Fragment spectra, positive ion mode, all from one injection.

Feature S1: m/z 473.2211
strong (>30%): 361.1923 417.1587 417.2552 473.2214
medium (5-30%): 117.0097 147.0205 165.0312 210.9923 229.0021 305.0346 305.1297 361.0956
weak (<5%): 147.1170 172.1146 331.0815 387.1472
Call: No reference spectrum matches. No formula scored well. Precursor loses C4H8 to 417.1587. Fragments with one fitting formula: 147.1170 C11H15+. Elutes at 12.6 min.

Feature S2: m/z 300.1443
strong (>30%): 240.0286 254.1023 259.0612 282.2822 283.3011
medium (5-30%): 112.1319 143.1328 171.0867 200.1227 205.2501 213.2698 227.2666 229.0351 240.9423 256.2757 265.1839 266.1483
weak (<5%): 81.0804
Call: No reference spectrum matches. No formula scored well. Precursor loses C2H6O to 254.1023. Elutes at 13.1 min.

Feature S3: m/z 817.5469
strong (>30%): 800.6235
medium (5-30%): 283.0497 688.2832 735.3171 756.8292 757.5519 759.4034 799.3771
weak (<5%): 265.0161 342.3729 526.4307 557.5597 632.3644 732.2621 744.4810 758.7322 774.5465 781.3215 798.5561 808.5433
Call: Ion formula probably C48H73N4O7+. Another ion of the same compound would help confirm this. Much of the strong signal is not assigned to this ion. Elutes at 13.5 min.

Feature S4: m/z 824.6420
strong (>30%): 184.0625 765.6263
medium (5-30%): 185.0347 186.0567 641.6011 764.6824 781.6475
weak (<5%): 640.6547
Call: Ion formula probably C48H89NO7P+. The selected precursor is its M+2 isotope peak. Elutes at 21.6 min.

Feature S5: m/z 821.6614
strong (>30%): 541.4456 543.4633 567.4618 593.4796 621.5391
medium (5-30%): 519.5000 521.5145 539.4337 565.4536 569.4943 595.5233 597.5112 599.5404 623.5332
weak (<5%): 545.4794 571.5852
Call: Ion formula probably C51H90NaO6+. This scan alone may not settle the call. (p = 0.71). Elutes at 26.2 min.
Peak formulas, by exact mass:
543.4633 C32H63O6+
569.4943 C38H65O3+
593.4796 C36H65O6+
597.5112 C36H69O6+
599.5404 C40H71O3+

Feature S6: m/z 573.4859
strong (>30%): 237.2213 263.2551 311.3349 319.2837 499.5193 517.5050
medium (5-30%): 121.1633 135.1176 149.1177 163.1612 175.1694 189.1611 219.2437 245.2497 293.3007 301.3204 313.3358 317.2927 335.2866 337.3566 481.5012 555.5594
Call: Ion formula probably C37H65O4+. Elutes at 27.2 min.

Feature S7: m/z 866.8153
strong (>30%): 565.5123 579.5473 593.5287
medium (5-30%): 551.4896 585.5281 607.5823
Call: Composition C54H108NO6+; not identified further. Much of the strong signal is not assigned to this ion. Elutes at 28.8 min.

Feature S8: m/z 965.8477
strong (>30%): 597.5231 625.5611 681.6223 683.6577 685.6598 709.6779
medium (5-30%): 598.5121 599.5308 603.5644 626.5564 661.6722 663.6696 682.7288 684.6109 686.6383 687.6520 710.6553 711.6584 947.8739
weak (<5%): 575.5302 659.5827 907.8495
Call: Ion formula probably C61H114NaO6+. Elutes at 29.6 min.
Peak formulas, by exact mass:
683.6577 C43H87O5+
687.6520 C42H87O6+
907.8495 C61H111O4+ (H3NaO2 lost)

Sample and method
MS platform: LTQ Velos ETD
Run type: pooled QC
Method: LC-MS/MS lipidomics positive mode
Dataset: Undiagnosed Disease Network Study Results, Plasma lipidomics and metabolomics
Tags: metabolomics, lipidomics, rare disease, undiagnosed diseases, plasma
